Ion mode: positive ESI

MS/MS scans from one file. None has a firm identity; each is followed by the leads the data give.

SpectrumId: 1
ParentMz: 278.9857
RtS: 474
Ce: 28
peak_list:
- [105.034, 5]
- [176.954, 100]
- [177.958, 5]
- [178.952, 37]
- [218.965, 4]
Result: Ion formula probably C9H12BrO5+.
Candidates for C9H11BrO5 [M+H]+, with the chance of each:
- CC(=O)OC1OC(=O)C(Br)(C(C)=O)C1C (0.12)
- other (0.88)
Peak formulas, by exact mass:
- 218.965 = C7H8BrO3+ (loss of C2H4O2)
- 176.954 = C5H6BrO2+
- 105.034 = C7H5O+

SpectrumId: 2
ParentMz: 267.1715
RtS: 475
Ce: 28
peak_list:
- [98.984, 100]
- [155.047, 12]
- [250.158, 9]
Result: [M+H]+ of C12H27O4P; a weak lead is Tributyl phosphate, CCCCOP(=O)(OCCCC)OCCCC or something close to it. Likely class: Organic phosphoric acids and derivatives.
Candidates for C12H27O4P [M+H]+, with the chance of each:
- Tributyl phosphate, CCCCOP(=O)(OCCCC)OCCCC (0.48)
- Triisobutyl phosphate, CC(C)COP(=O)(OCC(C)C)OCC(C)C (0.10)
- other (0.42)
Peak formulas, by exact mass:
- 155.047 = C4H12O4P+
- 98.984 = H4O4P+

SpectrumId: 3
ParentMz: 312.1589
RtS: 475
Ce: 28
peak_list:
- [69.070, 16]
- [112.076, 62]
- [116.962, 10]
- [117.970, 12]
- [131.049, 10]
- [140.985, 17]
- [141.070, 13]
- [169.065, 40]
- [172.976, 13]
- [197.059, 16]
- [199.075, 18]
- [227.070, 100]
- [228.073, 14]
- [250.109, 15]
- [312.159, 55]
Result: [M+H]+ of C19H21NO3; best candidate, uncertain: Piperettine, O=C(C=CC=CC=Cc1ccc2c(c1)OCO2)N1CCCCC1. Likely class: Benzodioxoles.
Candidates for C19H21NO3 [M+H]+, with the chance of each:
- Piperettine, O=C(C=CC=CC=Cc1ccc2c(c1)OCO2)N1CCCCC1 (0.70)
- other (0.30)
Peak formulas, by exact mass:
- 312.159 = C19H22NO3+ precursor
- 227.070 = C14H11O3+ (loss of C5H11N)
- 199.075 = C13H11O2+
- 197.059 = C13H9O2+
- 169.065 = C12H9O+
- 141.070 = C11H9+
- 131.049 = C9H7O+
- 112.076 = C6H10NO+
- 69.070 = C5H9+

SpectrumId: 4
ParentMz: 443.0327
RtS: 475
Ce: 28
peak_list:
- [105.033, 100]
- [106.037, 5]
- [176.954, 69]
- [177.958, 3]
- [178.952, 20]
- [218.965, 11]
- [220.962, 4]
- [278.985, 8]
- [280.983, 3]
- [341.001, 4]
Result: Reads as inorganic or metal-containing ion.

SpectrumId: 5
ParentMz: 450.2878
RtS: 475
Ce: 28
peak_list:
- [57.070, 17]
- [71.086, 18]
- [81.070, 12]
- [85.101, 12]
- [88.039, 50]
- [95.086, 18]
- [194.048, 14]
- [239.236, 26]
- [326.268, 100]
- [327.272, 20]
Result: Ion formula probably C22H44NO6S+.
Peak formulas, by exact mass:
- 326.268 = C19H36NO3+
- 239.236 = C16H31O+
- 194.048 = C6H12NO4S+
- 95.086 = C7H11+
- 88.039 = C3H6NO2+
- 85.101 = C6H13+
- 81.070 = C6H9+
- 71.086 = C5H11+
- 57.070 = C4H9+

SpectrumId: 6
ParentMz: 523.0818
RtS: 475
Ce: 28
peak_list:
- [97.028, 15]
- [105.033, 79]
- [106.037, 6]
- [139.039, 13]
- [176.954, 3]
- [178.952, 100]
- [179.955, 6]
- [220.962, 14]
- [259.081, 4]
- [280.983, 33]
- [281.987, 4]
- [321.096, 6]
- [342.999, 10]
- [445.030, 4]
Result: Fragments with one fitting formula: 139.039 C7H7O3+, 97.028 C5H5O2+.

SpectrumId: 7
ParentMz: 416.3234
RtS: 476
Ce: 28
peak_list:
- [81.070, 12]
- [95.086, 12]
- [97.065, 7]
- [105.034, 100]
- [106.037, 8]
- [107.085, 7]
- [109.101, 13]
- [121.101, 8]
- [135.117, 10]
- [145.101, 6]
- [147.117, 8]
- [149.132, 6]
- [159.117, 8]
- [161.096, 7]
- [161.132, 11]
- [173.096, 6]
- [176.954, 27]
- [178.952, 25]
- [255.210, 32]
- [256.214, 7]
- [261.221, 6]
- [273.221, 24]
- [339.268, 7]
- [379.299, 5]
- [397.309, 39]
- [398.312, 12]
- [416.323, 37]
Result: Ion formula C27H43O3+; adduct and structure open. The selected precursor is its M+1 isotope peak.

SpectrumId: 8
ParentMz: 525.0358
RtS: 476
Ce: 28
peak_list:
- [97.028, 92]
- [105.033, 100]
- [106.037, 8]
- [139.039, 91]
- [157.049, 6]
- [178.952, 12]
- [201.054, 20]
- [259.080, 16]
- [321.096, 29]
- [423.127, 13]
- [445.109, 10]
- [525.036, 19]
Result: Fragments with one fitting formula: 157.049 C7H9O4+, 139.039 C7H7O3+, 97.028 C5H5O2+.
